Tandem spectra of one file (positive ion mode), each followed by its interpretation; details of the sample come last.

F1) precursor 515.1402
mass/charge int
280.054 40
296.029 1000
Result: Candidate ion formulas, none certain: C19H29N2NaO11P+ (65% of fragment height). It comes off at 1.3 min.

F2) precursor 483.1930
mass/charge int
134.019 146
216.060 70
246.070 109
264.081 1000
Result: Candidate ion formulas, none certain: C19H36N2O8PS+ (100% of fragment height). It comes off at 1.2 min.

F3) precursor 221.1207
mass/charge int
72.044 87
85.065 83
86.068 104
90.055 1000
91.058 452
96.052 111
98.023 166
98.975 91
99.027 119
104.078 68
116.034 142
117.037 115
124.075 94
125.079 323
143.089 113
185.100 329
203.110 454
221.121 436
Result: The ion is C9H18NO5+. What was isolated is the M+1 isotope of that ion. It comes off at 1.3 min.

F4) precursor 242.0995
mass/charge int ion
92.982 29 CHO5+
112.037 110 C3H7NNaO2+
120.849 28
125.896 25
153.051 90 C6H10NaO3+
162.942 29
177.900 29
200.996 27
224.089 177 C9H15NNaO4+
242.099 1000 precursor
Result: [M+Na]+ of C9H17NO5, probably pantothenic acid, CC(C)(CO)C(O)C(=O)NCCC(=O)O. It comes off at 1.3 min.
Ranked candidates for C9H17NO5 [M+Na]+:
0.82 pantothenic acid, CC(C)(CO)C(O)C(=O)NCCC(=O)O
0.18 other

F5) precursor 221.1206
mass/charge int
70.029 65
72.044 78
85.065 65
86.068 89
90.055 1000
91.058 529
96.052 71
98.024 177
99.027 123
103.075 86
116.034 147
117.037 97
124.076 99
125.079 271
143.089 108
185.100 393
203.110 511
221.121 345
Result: The ion is C9H18NO5+. What was isolated is the M+1 isotope of that ion. It comes off at 1.2 min.

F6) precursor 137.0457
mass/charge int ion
81.070 215
82.040 40 C3H4N3+
88.872 33
88.879 37
92.001 34 C4N2O+•
94.040 109 C4H4N3+
95.085 82
110.035 195 C4H4N3O+
112.150 42
119.035 182 C5H3N4+
137.045 1000 precursor
Result: Tentatively Hypoxanthine, Oc1ncnc2nc[nH]c12 (C5H4N4O, [M+H]+). Likely class: Imidazopyrimidines. It comes off at 1.3 min.
Ranked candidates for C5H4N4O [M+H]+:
0.67 Hypoxanthine, Oc1ncnc2nc[nH]c12
0.07 Allopurinol, Oc1ncnc2n[nH]cc12
0.26 other

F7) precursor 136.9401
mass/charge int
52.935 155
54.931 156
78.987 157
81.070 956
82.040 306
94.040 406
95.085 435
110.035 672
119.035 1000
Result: Not annotated. It comes off at 1.2 min.

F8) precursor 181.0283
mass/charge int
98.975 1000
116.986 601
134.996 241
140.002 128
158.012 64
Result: Reads as calcium adduct ion (CaC6H9N2O2+). It comes off at 1.2 min.

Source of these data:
Instrument: Thermo Fusion
Run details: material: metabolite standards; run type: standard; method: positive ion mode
Study: THSTI Mass Spectral Library for Metabolomics
